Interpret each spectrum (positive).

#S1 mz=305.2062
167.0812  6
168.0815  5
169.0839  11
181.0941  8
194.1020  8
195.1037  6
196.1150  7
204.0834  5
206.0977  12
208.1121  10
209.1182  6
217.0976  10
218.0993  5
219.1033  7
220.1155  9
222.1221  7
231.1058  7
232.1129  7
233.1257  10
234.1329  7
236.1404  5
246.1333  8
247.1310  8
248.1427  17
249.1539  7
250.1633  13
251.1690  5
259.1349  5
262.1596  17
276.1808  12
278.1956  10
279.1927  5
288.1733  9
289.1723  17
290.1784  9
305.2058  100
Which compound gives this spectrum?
Neutral losses: HCN to 278.1956, C3H9N to 246.1333. Retention time: 1.0 min.

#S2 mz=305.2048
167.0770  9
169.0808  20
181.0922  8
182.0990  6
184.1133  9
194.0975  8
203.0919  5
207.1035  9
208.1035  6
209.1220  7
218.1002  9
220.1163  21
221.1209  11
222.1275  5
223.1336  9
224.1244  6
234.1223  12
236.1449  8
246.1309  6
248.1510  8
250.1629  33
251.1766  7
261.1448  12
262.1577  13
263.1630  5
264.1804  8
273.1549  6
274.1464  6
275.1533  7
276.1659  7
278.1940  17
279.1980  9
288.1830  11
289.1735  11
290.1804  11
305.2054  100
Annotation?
Neutral losses: HCN to 278.1940, C3H9N to 246.1309. Candidate ion formulas, none certain: C18H29N2S+, score 0.26. Retention time: 1.1 min.

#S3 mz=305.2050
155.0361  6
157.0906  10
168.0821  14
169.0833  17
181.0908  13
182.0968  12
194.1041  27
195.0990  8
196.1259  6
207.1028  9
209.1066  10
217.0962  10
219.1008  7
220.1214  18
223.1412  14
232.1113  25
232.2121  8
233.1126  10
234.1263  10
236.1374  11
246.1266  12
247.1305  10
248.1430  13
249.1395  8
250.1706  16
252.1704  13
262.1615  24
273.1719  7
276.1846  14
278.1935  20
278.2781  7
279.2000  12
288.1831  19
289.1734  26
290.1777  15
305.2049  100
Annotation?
Neutral losses: HCN to 278.1935. Retention time: 1.1 min.

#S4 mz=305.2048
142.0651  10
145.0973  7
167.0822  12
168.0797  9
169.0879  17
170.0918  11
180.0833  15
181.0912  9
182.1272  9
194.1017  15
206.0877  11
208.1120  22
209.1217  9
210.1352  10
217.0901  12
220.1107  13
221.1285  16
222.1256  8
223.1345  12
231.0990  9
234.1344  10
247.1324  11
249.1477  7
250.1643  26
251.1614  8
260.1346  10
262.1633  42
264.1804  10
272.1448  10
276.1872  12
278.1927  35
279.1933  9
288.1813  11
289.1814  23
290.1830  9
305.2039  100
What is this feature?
Neutral losses: HCN to 278.1927. Candidate ion formulas, none certain: C18H29N2S+, score 0.39. Retention time: 1.2 min.

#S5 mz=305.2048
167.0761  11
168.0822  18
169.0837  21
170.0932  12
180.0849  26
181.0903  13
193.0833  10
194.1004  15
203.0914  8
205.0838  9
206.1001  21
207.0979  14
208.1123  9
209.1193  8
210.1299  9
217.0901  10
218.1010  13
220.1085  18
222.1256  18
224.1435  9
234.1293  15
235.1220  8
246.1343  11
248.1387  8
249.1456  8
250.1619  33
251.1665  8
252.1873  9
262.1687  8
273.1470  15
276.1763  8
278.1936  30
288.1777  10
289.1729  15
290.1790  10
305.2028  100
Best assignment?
Best ion formula, uncertain: C21H25N2+. This scan alone may not settle the call. Some main peaks are unassigned, so the spectrum may be mixed. Retention time: 1.2 min.

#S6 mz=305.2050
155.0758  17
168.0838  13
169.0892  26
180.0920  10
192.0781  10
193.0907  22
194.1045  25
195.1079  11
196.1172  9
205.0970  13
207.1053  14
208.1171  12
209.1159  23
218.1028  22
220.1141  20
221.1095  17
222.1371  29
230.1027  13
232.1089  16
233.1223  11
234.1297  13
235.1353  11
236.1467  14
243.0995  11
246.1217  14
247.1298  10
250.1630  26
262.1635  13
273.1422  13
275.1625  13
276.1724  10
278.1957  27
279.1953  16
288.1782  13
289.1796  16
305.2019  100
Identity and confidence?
Best ion formula, uncertain: C21H25N2+. This scan alone may not settle the call. Some main peaks are unassigned, so the spectrum may be mixed. Retention time: 1.2 min.

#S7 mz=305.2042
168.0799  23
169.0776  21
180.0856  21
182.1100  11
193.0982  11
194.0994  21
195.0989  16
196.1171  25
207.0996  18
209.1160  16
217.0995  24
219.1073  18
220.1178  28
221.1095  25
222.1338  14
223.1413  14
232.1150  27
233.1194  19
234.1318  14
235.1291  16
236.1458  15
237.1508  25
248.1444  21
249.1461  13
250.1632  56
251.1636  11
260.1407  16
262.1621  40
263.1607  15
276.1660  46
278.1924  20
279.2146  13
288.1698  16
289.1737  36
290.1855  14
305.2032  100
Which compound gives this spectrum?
Best ion formula, uncertain: C21H25N2+. This scan alone may not settle the call. Some main peaks are unassigned, so the spectrum may be mixed. Retention time: 1.2 min.

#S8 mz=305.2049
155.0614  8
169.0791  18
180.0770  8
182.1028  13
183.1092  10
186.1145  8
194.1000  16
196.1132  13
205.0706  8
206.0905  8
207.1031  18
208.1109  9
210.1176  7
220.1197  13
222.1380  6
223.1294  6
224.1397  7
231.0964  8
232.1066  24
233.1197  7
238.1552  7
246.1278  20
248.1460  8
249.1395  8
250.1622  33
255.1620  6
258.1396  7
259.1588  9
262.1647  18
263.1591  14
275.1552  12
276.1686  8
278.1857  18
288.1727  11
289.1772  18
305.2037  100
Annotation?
Best ion formula, uncertain: C21H25N2+. This scan alone may not settle the call. Some main peaks are unassigned, so the spectrum may be mixed. Retention time: 1.3 min.

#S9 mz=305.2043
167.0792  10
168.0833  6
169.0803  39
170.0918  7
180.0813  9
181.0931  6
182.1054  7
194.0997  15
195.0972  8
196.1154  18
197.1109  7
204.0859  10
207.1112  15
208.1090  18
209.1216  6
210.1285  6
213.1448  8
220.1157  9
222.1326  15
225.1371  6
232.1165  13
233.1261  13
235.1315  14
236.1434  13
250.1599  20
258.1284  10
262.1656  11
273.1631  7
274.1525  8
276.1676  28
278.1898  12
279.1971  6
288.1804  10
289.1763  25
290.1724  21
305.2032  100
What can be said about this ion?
Best ion formula, uncertain: C21H25N2+. This scan alone may not settle the call. Some main peaks are unassigned, so the spectrum may be mixed. Retention time: 1.3 min.

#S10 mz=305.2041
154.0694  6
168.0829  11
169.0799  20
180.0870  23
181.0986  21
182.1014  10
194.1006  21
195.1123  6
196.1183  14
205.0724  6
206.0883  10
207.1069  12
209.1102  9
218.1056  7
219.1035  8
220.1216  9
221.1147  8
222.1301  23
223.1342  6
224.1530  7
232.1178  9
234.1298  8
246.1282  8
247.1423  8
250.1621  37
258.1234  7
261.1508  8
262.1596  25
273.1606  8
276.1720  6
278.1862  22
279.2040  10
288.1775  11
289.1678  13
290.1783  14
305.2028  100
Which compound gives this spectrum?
Best ion formula, uncertain: C21H25N2+. This scan alone may not settle the call. Some main peaks are unassigned, so the spectrum may be mixed. Retention time: 1.3 min.

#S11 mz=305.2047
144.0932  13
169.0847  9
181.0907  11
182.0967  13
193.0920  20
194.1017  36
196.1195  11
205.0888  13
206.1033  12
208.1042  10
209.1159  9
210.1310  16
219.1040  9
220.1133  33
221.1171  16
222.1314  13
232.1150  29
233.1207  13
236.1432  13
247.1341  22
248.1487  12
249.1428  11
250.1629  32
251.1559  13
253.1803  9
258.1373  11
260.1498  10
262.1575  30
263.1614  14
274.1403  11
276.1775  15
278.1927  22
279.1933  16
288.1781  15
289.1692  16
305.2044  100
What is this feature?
Neutral losses: NH3 to 288.1781, HCN to 278.1927, C4H8 to 249.1428. Retention time: 1.3 min.

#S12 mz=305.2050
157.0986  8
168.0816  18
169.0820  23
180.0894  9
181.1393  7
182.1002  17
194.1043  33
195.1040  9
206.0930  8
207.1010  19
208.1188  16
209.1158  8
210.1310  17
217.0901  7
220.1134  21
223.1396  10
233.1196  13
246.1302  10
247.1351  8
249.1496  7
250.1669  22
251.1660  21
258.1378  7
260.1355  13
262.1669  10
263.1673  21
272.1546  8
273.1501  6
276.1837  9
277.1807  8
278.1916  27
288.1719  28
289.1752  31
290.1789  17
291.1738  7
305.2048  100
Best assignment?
Neutral losses: HCN to 278.1916, C3H9N to 246.1302. Retention time: 1.4 min.

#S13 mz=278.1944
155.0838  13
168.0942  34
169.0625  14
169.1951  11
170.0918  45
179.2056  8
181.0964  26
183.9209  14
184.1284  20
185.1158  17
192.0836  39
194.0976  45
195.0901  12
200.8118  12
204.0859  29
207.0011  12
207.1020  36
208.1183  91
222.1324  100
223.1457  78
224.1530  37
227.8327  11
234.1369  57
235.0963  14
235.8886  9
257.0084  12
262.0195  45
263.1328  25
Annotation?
Neutral losses: C4H8 to 222.1324. Retention time: 1.4 min.

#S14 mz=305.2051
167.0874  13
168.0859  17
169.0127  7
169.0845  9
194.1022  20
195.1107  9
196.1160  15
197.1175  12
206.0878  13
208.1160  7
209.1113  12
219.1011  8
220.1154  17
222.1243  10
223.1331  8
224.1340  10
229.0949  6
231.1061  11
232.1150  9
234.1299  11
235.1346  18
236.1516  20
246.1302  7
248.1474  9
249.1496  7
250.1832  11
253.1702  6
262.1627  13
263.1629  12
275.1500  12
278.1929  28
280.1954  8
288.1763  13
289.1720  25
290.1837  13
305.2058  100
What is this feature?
Neutral losses: NH3 to 288.1763, HCN to 278.1929, C3H9N to 246.1302. Retention time: 1.4 min.

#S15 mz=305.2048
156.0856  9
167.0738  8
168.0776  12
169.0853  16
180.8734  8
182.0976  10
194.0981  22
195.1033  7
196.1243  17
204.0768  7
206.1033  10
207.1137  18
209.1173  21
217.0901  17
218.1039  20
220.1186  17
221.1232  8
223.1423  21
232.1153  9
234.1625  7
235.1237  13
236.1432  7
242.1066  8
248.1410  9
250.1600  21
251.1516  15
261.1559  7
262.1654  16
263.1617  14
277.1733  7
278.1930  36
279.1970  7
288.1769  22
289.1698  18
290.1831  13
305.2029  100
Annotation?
Neutral losses: NH3 to 288.1769, HCN to 278.1930, C2H4 to 277.1733. Retention time: 1.5 min.

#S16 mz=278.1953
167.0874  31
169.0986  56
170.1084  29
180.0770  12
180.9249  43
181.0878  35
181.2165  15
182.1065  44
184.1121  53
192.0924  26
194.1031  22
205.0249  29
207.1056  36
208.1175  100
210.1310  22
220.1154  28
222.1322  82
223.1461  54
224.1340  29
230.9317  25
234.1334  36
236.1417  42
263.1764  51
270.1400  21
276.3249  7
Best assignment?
Neutral losses: C4H8 to 222.1322, C5H8 to 210.1310. Retention time: 1.5 min.

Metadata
MS platform: microQTOF
Study design: Purified natural product standards from a freshwater cyanobacteria culture collection, run on a microQTOF for a GNPS library. No experimental groups are compared.
Sample metadata: method: microQTOF; run type: standard; material: Bauerine C
Project: Freshwater Cyanobacteria Standards University of Hawaii at Manoa
